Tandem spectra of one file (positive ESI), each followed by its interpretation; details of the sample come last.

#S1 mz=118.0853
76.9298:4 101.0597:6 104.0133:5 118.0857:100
Best ion formula, uncertain: C5H12NO2+. RT = 11.7 min

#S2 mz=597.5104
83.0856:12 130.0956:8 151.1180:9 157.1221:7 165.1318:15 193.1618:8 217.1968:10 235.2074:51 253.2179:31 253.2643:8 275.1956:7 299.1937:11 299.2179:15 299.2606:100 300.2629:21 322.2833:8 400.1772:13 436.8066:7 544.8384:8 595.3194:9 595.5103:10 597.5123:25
Best ion formula, uncertain: C36H69O6+. This scan alone may not settle the call. Confidence 0.79. RT = 11.7 min.
Peak assignments: 83.0856 C6H11+; 157.1221 C9H17O2+; 217.1968 C16H25+; 235.2074 C16H27O+; 253.2179 C16H29O2+; 299.2606 C18H35O3+; 597.5123 C36H69O6+ precursor

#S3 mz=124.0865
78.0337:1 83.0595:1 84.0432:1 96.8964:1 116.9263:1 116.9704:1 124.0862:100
Best ion formula, uncertain: C6H10N3+. RT = 11.7 min

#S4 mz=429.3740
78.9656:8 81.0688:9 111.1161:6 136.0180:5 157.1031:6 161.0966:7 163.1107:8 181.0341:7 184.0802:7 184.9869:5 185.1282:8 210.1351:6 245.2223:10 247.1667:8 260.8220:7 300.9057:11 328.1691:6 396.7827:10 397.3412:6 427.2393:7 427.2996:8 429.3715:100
Ion formula C29H49O2+; adduct and structure open. This scan alone may not settle the call. RT = 11.8 min

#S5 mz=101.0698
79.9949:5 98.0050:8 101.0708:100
Best ion formula, uncertain: C4H9N2O+. This scan alone may not settle the call. RT = 11.9 min

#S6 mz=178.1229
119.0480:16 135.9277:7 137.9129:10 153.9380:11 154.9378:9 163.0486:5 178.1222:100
Ion formula C11H16NO+; adduct and structure open. This scan alone may not settle the call. RT = 11.9 min

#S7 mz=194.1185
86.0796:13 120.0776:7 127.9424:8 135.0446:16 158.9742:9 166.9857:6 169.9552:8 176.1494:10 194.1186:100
Best ion formula, uncertain: C11H16NO2+. This scan alone may not settle the call. RT = 11.9 min

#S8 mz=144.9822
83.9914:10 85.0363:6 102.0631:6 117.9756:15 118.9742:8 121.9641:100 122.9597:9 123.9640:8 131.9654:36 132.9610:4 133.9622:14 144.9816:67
Likely inorganic or metal-containing ion. Confidence 0.80. RT = 11.9 min

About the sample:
Organism or sample type: Mus musculus
Acquired on: maXis
Study design: Fecal metabolomics of mice on high-fat or normal chow diet across NAFLD, NASH and HCC models, including knockouts of immune genes (Iga, Cd8a, Rag1) and antibiotic treatment. The design compares immune-deficient mice with wild-type controls and diets.
Run details: genotype: Iga knockout; extract: ethanol-water (9:1); strain: C57Bl/6; material: feces; method: reverse phase C18, ESI positive, maXis Impact HD; antibiotics: none; health: NASH, adenomas, no IgA; time: 11 months; treatment: normal chow diet
Project: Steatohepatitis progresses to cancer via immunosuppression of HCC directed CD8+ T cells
